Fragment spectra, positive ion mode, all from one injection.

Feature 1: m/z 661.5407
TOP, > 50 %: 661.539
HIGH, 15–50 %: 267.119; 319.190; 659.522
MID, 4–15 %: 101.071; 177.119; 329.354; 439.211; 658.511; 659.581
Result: Tentative composition C41H73O6+. Observed at 625 s.

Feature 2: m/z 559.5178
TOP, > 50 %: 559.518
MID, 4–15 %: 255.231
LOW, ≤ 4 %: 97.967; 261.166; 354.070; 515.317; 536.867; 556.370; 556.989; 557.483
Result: The ion is C34H68N2NaO2+. This ion alone may not settle the call. Observed at 625 s.

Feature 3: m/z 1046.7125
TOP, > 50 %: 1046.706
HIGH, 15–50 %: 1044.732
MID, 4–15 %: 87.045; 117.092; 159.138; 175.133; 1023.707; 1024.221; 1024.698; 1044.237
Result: Low-mass fragments fit 159.138 C9H19O2+, 87.045 C4H7O2+. No formula scored well. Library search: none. Observed at 625 s.

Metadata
Organism: Homo sapiens
Instrument: maXis
Study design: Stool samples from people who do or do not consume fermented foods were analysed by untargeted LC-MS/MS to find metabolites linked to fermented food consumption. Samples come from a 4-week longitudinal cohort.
Material: feces
Data set: Danone fermentation study
